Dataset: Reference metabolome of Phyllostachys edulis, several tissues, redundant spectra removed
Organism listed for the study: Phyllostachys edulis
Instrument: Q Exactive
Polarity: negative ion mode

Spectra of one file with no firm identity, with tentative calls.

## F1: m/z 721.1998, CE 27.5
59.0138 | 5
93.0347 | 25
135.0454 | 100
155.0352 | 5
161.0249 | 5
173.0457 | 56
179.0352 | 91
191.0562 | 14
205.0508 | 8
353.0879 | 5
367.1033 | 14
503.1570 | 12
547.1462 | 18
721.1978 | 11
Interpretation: Tentatively COc1cc(C=CC(=O)OCC2OC(Oc3ccc(C=CC(=O)OC4CC(O)(C(=O)O)CC(O)C4O)cc3O)C(O)C(O)C2O)cc(OC)c1O or a related isomer (C33H38O18, [M-H]-). Estimated probability 0.51.
Annotated peaks: m/z 721.1978 C33H37O18- precursor; m/z 547.1462 C26H27O13-; m/z 503.1570 C25H27O11-; m/z 367.1033 C17H19O9-; m/z 353.0879 C16H17O9-; m/z 205.0508 C11H9O4-; m/z 191.0562 C7H11O6-; m/z 179.0352 C9H7O4-; m/z 173.0457 C7H9O5-; m/z 161.0249 C9H5O3-; m/z 155.0352 C7H7O4-; m/z 135.0454 C8H7O2-; m/z 93.0347 C6H5O-; m/z 59.0138 C2H3O2-

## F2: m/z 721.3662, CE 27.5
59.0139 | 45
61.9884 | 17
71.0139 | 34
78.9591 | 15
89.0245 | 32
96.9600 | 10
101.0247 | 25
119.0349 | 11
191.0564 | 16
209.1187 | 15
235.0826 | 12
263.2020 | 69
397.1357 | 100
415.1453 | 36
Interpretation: Ion formula probably C34H57O16-. Estimated probability 0.59.
Annotated peaks: m/z 415.1453 C15H27O13-; m/z 397.1357 C15H25O12-; m/z 263.2020 C17H27O2-; m/z 235.0826 C9H15O7-; m/z 209.1187 C12H17O3-; m/z 191.0564 C7H11O6-; m/z 119.0349 C4H7O4-; m/z 101.0247 C4H5O3-; m/z 89.0245 C3H5O3-; m/z 71.0139 C3H3O2-; m/z 59.0139 C2H3O2-

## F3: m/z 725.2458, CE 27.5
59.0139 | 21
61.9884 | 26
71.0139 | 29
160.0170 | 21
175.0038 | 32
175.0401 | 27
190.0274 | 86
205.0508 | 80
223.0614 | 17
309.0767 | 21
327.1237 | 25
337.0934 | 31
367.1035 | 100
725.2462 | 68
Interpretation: Tentative formulas, best first: C37H41O15-, score 0.85. Assuming C37H41O15-: assigned ions: 367.1035 C17H19O9-, 337.0934 C16H17O8-, 327.1237 C19H19O5-, 309.0767 C18H13O5-, 223.0614 C11H11O5-, 205.0508 C11H9O4-, 175.0401 C10H7O3-, 71.0139 C3H3O2-, 59.0139 C2H3O2-.

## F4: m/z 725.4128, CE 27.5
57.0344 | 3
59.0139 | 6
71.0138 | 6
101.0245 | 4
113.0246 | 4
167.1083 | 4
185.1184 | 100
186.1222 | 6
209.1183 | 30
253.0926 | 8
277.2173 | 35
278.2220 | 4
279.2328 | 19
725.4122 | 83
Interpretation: Fragments with one fitting formula: 71.0138 C3H3O2-, 59.0139 C2H3O2-.

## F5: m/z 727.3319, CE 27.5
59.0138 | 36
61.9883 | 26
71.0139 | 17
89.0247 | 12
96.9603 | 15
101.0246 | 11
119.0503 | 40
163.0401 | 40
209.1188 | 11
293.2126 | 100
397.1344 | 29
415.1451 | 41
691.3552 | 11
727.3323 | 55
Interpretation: Ion formula probably C33H56ClO15-. Estimated probability 0.51.
Annotated peaks: m/z 727.3323 C33H56ClO15- precursor; m/z 691.3552 C33H55O15- (loss of HCl); m/z 293.2126 C18H29O3-; m/z 209.1188 C12H17O3-; m/z 163.0401 C9H7O3-; m/z 119.0503 C8H7O-; m/z 101.0246 C4H5O3-; m/z 89.0247 C3H5O3-; m/z 71.0139 C3H3O2-; m/z 59.0138 C2H3O2-

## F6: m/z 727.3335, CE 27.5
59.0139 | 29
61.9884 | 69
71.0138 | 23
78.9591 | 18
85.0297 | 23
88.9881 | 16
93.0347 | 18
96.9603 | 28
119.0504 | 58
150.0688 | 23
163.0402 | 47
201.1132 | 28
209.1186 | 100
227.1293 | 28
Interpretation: Ion formula probably C39H51O13-. Estimated probability 0.59.
Annotated peaks: m/z 227.1293 C12H19O4-; m/z 209.1186 C12H17O3-; m/z 201.1132 C10H17O4-; m/z 163.0402 C9H7O3-; m/z 150.0688 C9H10O2-•; m/z 119.0504 C8H7O-; m/z 93.0347 C6H5O-; m/z 88.9881 C2HO4-; m/z 85.0297 C4H5O2-; m/z 71.0138 C3H3O2-; m/z 59.0139 C2H3O2-

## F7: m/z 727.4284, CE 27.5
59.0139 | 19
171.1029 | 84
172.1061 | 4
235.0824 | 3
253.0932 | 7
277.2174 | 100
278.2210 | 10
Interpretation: Fragments with one fitting formula: 171.1029 C9H15O3-, 59.0139 C2H3O2-.

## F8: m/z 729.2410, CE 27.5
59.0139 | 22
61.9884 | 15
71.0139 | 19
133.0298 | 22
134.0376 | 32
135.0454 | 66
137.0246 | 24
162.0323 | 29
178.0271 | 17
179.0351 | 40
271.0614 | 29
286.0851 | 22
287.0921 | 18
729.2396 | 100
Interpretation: Ion formula probably C36H41O16-. Estimated probability 0.59.
Annotated peaks: m/z 729.2396 C36H41O16- precursor; m/z 287.0921 C16H15O5-; m/z 286.0851 C16H14O5-•; m/z 271.0614 C15H11O5-; m/z 179.0351 C9H7O4-; m/z 178.0271 C9H6O4-•; m/z 162.0323 C9H6O3-•; m/z 137.0246 C7H5O3-; m/z 135.0454 C8H7O2-; m/z 134.0376 C8H6O2-•; m/z 133.0298 C8H5O2-; m/z 71.0139 C3H3O2-; m/z 59.0139 C2H3O2-

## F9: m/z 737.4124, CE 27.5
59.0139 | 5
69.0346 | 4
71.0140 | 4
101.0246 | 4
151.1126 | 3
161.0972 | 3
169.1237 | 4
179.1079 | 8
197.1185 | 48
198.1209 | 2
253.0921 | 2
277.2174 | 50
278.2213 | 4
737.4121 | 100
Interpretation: Ion C39H61O13-, likely [M-H]- of C39H62O13; structure open. Estimated probability 0.77.
Annotated peaks: m/z 737.4121 C39H61O13- precursor; m/z 277.2174 C18H29O2-; m/z 197.1185 C11H17O3-; m/z 179.1079 C11H15O2-; m/z 169.1237 C10H17O2-; m/z 161.0972 C11H13O-; m/z 151.1126 C10H15O-; m/z 101.0246 C4H5O3-; m/z 71.0140 C3H3O2-; m/z 69.0346 C4H5O-; m/z 59.0139 C2H3O2-

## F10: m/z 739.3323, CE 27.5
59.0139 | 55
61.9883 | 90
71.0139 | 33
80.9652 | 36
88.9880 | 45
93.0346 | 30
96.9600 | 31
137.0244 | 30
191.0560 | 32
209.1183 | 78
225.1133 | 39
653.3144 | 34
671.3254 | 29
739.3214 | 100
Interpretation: Fragments with one fitting formula: 93.0346 C6H5O-, 71.0139 C3H3O2-, 59.0139 C2H3O2-.

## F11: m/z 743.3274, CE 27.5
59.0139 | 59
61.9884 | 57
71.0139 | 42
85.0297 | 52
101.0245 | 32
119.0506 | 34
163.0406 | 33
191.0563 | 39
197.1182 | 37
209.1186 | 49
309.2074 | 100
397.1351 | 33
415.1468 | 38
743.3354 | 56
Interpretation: Fragments with one fitting formula: 101.0245 C4H5O3-, 85.0297 C4H5O2-, 71.0139 C3H3O2-, 59.0139 C2H3O2-.

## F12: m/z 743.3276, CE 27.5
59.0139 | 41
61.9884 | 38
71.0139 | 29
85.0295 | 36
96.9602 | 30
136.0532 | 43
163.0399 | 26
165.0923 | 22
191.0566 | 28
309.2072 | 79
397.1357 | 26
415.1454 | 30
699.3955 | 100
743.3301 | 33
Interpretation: Fragments with one fitting formula: 85.0295 C4H5O2-, 71.0139 C3H3O2-, 59.0139 C2H3O2-.

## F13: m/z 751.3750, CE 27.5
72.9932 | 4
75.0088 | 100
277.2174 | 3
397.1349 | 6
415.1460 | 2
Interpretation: Tentative formulas, best first: C35H59O17-, score 0.58. Assuming C35H59O17-: main product ions: 397.1349 C15H25O12-, 75.0088 C2H3O3-, 72.9932 C2HO3-.

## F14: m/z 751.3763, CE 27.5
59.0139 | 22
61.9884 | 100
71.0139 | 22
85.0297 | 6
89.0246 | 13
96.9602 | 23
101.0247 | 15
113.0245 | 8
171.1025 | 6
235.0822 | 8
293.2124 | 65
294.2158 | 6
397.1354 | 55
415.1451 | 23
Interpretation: Fragments with one fitting formula: 171.1025 C9H15O3-, 113.0245 C5H5O3-, 101.0247 C4H5O3-, 89.0246 C3H5O3-, 85.0297 C4H5O2-, 71.0139 C3H3O2-, 59.0139 C2H3O2-.

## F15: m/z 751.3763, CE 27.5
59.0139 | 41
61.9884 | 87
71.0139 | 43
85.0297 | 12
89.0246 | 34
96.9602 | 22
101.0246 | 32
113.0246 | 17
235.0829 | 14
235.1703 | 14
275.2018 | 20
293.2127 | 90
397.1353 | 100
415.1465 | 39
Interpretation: Fragments with one fitting formula: 113.0246 C5H5O3-, 101.0246 C4H5O3-, 89.0246 C3H5O3-, 85.0297 C4H5O2-, 71.0139 C3H3O2-, 59.0139 C2H3O2-.

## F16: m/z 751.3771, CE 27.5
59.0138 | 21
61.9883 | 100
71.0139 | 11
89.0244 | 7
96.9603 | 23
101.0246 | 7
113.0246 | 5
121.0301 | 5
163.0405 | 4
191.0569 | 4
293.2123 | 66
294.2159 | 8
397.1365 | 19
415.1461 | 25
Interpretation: Fragments with one fitting formula: 113.0246 C5H5O3-, 101.0246 C4H5O3-, 89.0244 C3H5O3-, 71.0139 C3H3O2-, 59.0138 C2H3O2-.

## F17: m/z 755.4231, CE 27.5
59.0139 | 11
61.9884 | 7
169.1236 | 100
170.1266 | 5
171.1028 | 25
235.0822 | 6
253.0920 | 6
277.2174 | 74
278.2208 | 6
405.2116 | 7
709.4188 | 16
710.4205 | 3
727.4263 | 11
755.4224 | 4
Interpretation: Neutral losses: CH2O2 to 709.4188. Fragments with one fitting formula: 171.1028 C9H15O3-, 169.1236 C10H17O2-, 59.0139 C2H3O2-.

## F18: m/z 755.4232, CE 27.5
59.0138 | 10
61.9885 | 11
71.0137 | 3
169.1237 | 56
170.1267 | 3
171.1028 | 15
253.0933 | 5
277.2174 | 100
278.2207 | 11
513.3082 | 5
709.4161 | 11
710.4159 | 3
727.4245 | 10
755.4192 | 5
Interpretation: Fragments with one fitting formula: 171.1028 C9H15O3-, 169.1237 C10H17O2-, 59.0138 C2H3O2-.

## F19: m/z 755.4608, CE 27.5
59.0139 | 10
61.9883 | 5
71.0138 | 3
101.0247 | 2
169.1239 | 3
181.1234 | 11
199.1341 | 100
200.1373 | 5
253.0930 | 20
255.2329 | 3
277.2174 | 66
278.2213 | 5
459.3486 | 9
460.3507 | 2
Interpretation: Tentative formulas, best first: C41H63N4O9-, score 0.10. Fragments with one fitting formula: 59.0139 C2H3O2-.

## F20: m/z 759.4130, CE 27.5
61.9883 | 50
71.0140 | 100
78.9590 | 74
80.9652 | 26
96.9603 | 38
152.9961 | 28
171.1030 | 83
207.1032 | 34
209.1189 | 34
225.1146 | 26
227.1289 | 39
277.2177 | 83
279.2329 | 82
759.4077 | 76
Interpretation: Fragments with one fitting formula: 171.1030 C9H15O3-, 71.0140 C3H3O2-.

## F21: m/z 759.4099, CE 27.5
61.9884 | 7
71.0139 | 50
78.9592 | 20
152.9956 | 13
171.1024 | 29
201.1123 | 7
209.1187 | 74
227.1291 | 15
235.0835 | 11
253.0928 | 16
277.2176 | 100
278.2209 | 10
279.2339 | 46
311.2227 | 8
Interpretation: Fragments with one fitting formula: 71.0139 C3H3O2-.

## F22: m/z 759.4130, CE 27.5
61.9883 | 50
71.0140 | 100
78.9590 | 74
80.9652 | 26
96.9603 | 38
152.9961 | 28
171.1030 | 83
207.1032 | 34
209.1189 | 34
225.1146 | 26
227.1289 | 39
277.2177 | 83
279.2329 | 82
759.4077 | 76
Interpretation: Fragments with one fitting formula: 171.1030 C9H15O3-, 71.0140 C3H3O2-.

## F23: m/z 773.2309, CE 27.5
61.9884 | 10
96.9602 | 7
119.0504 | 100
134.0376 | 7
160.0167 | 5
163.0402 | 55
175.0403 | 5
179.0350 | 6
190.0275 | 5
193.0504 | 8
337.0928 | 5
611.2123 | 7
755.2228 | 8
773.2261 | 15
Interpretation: Ion formula probably C37H41O18-. Estimated probability 0.78.
Annotated peaks: m/z 773.2261 C37H41O18- precursor; m/z 755.2228 C37H39O17- (loss of H2O); m/z 337.0928 C16H17O8-; m/z 193.0504 C10H9O4-; m/z 179.0350 C9H7O4-; m/z 175.0403 C10H7O3-; m/z 163.0402 C9H7O3-; m/z 119.0504 C8H7O-

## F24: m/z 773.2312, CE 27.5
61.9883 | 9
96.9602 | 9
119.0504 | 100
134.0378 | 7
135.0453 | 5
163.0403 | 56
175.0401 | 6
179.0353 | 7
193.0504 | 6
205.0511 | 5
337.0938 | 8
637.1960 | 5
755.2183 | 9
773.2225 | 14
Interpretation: Ion C37H41O18-, likely [M-H]- of C37H42O18; structure open. Estimated probability 0.78.
Annotated peaks: m/z 773.2225 C37H41O18- precursor; m/z 337.0938 C16H17O8-; m/z 205.0511 C11H9O4-; m/z 193.0504 C10H9O4-; m/z 179.0353 C9H7O4-; m/z 175.0401 C10H7O3-; m/z 163.0403 C9H7O3-; m/z 135.0453 C8H7O2-; m/z 119.0504 C8H7O-

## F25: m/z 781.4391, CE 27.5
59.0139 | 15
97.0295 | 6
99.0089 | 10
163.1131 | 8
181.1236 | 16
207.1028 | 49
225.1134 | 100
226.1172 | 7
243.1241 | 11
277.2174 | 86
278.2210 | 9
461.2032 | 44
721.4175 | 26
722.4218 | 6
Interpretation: Ion formula probably C41H65O14-. Estimated probability 0.58.
Annotated peaks: m/z 721.4175 C39H61O12- (loss of C2H4O2); m/z 461.2032 C21H33O11-; m/z 277.2174 C18H29O2-; m/z 243.1241 C12H19O5-; m/z 225.1134 C12H17O4-; m/z 207.1028 C12H15O3-; m/z 181.1236 C11H17O2-; m/z 163.1131 C11H15O-; m/z 99.0089 C4H3O3-; m/z 97.0295 C5H5O2-; m/z 59.0139 C2H3O2-

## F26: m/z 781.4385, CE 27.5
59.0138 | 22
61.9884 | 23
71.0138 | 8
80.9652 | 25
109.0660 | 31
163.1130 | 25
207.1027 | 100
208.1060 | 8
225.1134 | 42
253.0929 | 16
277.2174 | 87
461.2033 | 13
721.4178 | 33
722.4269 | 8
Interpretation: Ion formula probably C41H65O14-. Estimated probability 0.58.
Annotated peaks: m/z 721.4178 C39H61O12- (loss of C2H4O2); m/z 461.2033 C21H33O11-; m/z 277.2174 C18H29O2-; m/z 253.0929 C9H17O8-; m/z 225.1134 C12H17O4-; m/z 207.1027 C12H15O3-; m/z 163.1130 C11H15O-; m/z 109.0660 C7H9O-; m/z 71.0138 C3H3O2-; m/z 59.0138 C2H3O2-

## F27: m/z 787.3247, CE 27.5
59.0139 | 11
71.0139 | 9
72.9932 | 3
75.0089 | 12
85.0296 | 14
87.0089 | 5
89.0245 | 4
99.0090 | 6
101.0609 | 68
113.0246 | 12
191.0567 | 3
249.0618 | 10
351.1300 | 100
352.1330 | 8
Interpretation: Fragments with one fitting formula: 113.0246 C5H5O3-, 101.0609 C5H9O2-, 99.0090 C4H3O3-, 85.0296 C4H5O2-, 75.0089 C2H3O3-, 71.0139 C3H3O2-, 59.0139 C2H3O2-.

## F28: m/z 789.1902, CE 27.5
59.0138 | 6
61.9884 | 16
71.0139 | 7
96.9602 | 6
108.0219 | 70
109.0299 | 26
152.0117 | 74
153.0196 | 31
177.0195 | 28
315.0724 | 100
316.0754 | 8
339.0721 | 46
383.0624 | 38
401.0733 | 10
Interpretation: Ion formula probably C36H37O20-. Estimated probability 0.67.
Annotated peaks: m/z 401.0733 C16H17O12-; m/z 383.0624 C16H15O11-; m/z 339.0721 C15H15O9-; m/z 315.0724 C13H15O9-; m/z 177.0195 C9H5O4-; m/z 153.0196 C7H5O4-; m/z 152.0117 C7H4O4-•; m/z 109.0299 C6H5O2-; m/z 108.0219 C6H4O2-•; m/z 71.0139 C3H3O2-; m/z 59.0138 C2H3O2-

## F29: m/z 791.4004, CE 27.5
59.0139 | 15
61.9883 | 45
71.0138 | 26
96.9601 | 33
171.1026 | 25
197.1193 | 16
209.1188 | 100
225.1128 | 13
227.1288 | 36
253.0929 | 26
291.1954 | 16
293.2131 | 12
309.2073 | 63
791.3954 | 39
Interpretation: Fragments with one fitting formula: 171.1026 C9H15O3-, 71.0138 C3H3O2-, 59.0139 C2H3O2-.
